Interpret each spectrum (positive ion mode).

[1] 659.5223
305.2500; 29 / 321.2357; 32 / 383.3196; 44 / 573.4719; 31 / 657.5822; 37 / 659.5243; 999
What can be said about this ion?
The ion is C39H72NaO6+. This scan alone may not settle the call. Elutes at 691 s.

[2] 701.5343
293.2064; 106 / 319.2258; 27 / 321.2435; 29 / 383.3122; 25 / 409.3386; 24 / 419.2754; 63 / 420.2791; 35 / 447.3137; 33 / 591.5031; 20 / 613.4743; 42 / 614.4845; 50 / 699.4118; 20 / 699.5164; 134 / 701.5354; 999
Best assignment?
Ion formula probably C41H74NaO7+. This scan alone may not settle the call. Elutes at 693 s.

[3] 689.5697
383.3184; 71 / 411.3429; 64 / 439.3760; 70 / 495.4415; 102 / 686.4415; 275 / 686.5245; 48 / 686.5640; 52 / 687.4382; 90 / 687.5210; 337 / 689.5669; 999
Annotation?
The ion is C41H78NaO6+. This scan alone may not settle the call. Elutes at 693 s.

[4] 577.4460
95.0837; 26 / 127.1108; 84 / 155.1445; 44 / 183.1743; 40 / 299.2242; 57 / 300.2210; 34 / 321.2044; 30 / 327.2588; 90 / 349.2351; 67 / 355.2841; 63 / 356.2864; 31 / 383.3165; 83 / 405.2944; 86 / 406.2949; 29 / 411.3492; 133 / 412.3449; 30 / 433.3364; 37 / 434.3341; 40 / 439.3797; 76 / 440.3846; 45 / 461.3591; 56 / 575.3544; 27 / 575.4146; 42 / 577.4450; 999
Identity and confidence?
Ion formula probably C33H62NaO6+. This scan alone may not settle the call. Elutes at 697 s.

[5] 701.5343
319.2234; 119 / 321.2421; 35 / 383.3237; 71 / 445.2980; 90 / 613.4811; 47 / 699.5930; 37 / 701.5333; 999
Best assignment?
Ion formula probably C41H74NaO7+. Elutes at 705 s.
Peaks: m/z 319.2234 C18H32NaO3+; m/z 321.2421 C20H33O3+; m/z 701.5333 precursor

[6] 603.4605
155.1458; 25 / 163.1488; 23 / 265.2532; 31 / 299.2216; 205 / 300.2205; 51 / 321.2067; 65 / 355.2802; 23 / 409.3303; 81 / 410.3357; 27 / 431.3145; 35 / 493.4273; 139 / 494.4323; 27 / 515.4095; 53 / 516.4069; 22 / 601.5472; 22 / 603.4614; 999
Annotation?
Ion formula probably C35H64NaO6+. Elutes at 707 s.
Peaks: m/z 265.2532 C18H33O+; m/z 299.2216 C17H31O4+; m/z 321.2067 C19H29O4+; m/z 355.2802 C19H40NaO4+; m/z 409.3303 C25H45O4+ (loss of C10H19NaO2); m/z 431.3145 C25H44NaO4+ (loss of C10H20O2); m/z 515.4095 C33H55O4+ (loss of C2H9NaO2); m/z 603.4614 precursor

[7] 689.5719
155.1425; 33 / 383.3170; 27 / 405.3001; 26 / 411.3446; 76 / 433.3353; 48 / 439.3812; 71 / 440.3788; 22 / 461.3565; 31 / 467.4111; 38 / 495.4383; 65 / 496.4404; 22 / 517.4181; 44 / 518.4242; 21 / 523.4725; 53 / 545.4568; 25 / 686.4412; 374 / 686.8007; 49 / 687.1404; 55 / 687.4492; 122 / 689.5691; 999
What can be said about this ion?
The ion is C41H78NaO6+. This scan alone may not settle the call. Elutes at 707 s.

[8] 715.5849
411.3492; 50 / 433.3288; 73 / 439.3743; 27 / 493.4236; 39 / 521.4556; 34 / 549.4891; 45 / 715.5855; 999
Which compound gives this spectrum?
Likely formula C43H80O6 ([M+Na]+, ion C43H80NaO6+). (p = 0.72). Elutes at 710 s.
Peaks: m/z 439.3743 C25H52NaO4+; m/z 549.4891 C35H65O4+ (loss of C8H15NaO2); m/z 715.5855 precursor

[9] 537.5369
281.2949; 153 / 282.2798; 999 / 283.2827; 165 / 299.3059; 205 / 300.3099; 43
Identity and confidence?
Tentatively N-[2-(hexadecanoylamino)ethyl]hexadecanamide, CCCCCCCCCCCCCCCC(=O)NCCNC(=O)CCCCCCCCCCCCCCC or a related isomer (C34H68N2O2, [M+H]+). Class: Fatty Acyls. (p = 0.68). Elutes at 713 s.
Peaks: m/z 281.2949 C18H37N2+; m/z 282.2798 C18H36NO+; m/z 299.3059 C18H39N2O+
Candidates for C34H68N2O2 [M+H]+, with the chance of each: N-[2-(hexadecanoylamino)ethyl]hexadecanamide, CCCCCCCCCCCCCCCC(=O)NCCNC(=O)CCCCCCCCCCCCCCC 68%; none of these 32%

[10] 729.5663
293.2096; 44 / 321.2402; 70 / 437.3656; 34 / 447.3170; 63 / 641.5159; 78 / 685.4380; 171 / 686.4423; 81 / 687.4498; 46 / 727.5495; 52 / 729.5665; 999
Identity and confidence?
Ion formula probably C43H78NaO7+. This scan alone may not settle the call. Elutes at 728 s.

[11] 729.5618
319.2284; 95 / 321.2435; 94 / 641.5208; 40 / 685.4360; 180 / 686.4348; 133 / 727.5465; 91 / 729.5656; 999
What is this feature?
Ion formula probably C43H78NaO7+. This scan alone may not settle the call. Elutes at 731 s.

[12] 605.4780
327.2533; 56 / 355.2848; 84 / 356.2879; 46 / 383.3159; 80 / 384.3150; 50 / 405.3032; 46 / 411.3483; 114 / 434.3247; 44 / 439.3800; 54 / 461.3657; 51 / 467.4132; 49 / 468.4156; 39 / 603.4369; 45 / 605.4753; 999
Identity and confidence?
The ion is C35H66NaO6+. This scan alone may not settle the call. Elutes at 733 s.

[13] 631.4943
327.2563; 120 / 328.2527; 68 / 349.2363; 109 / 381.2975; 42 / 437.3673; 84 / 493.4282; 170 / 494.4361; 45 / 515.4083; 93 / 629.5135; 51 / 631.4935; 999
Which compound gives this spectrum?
Ion formula probably C37H68NaO6+. This scan alone may not settle the call. Elutes at 739 s.

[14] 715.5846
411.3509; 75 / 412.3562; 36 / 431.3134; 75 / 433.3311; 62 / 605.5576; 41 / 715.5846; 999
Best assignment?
The ion is C43H80NaO6+. This scan alone may not settle the call. Elutes at 740 s.

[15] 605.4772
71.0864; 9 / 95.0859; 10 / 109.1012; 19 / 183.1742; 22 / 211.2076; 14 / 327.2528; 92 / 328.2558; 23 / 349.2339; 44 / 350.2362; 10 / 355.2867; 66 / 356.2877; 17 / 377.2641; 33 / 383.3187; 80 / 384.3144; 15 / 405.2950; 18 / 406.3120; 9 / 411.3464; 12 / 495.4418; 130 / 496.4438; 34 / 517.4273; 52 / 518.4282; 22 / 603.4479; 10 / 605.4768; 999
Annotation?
Ion formula probably C35H66NaO6+. Elutes at 743 s.
Peaks: m/z 95.0859 C7H11+; m/z 109.1012 C8H13+; m/z 183.1742 C12H23O+; m/z 327.2528 C19H35O4+; m/z 349.2339 C19H34NaO4+; m/z 377.2641 C21H38NaO4+; m/z 405.2950 C23H42NaO4+; m/z 411.3464 C25H47O4+ (loss of C10H19NaO2); m/z 495.4418 C31H59O4+ (loss of C4H7NaO2); m/z 605.4768 precursor

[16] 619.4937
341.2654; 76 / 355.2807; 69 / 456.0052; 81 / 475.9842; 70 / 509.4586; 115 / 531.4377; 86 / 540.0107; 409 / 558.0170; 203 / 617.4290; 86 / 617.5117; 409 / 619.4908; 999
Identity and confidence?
The ion is C36H68NaO6+. Elutes at 765 s.

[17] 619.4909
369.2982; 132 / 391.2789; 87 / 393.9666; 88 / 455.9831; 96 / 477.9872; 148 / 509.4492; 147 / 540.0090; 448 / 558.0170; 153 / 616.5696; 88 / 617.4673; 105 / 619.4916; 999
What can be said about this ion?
The ion is C36H68NaO6+. Elutes at 769 s.

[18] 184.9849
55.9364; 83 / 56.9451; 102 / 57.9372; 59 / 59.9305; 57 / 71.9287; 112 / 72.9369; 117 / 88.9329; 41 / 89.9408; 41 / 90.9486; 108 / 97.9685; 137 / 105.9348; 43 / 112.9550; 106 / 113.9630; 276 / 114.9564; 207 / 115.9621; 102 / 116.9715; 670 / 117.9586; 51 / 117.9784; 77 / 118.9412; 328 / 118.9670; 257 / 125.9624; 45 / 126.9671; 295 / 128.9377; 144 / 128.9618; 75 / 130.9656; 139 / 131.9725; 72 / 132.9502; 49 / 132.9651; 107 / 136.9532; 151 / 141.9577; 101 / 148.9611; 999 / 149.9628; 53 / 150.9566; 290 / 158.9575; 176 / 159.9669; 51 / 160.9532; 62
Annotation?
Likely inorganic or metal-containing ion. (p = 0.80). Elutes at 792 s.

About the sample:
Source given for the study: food metagenome
Mass spectrometer: maXis
This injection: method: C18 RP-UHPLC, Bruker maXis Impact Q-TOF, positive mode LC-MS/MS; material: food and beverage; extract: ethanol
Data set: Global Foodomics dataset 3500
Tags: food
